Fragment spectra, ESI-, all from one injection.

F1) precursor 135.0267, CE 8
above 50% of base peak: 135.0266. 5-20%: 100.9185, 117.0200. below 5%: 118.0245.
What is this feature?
Best ion formula, uncertain: C8H7S-. It comes off at 13.4 min.

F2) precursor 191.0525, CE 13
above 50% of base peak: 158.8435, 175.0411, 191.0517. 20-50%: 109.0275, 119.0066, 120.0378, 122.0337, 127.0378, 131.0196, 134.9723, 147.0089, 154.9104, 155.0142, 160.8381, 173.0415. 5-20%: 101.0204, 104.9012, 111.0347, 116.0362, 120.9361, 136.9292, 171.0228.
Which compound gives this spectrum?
Losses from the precursor: H2O to 173.0415, CH2O2 + H2O to 127.0378. It comes off at 13.8 min.

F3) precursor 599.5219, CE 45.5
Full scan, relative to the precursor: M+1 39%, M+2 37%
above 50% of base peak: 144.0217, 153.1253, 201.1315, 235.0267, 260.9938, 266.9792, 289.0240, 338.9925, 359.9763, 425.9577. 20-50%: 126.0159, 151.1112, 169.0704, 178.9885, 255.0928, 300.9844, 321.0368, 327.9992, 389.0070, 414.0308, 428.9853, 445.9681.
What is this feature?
Best ion formula, uncertain: C36H71O6-. Much of the strong signal is not assigned to this ion. It comes off at 17.0 min.

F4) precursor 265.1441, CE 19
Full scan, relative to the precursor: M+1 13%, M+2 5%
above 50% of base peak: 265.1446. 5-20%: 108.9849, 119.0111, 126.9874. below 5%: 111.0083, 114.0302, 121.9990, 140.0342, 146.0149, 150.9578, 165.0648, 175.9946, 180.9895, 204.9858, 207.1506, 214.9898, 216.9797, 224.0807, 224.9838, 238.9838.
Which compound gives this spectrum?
Low-mass fragments fit 111.0083 C5H3O3-. It comes off at 19.0 min.

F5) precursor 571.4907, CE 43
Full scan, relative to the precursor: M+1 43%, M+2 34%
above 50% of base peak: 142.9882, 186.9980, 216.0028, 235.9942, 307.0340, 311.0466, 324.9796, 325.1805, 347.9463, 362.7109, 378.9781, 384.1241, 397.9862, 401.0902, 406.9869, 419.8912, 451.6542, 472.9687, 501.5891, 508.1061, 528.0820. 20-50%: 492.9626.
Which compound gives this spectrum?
Best ion formula, uncertain: C34H67O6-. Much of the strong signal is not assigned to this ion. It comes off at 19.2 min.

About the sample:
Sample origin: Homo sapiens
Acquired on: Agilent 6550 QTOF
Preparation in this study: Chloroform-methanol (2:1) extraction split into aqueous and organic fractions, reconstituted in methanol-water with reserpine internal standard; HILIC and RPLC on Agilent 6550 Q-TOF, positive and negative ionization.
Sample: material: follicular fluid; method: HILIC negative mode; clinical group: unexplained infertility; fertility status: UI; sample source: Follicular fluid
Project: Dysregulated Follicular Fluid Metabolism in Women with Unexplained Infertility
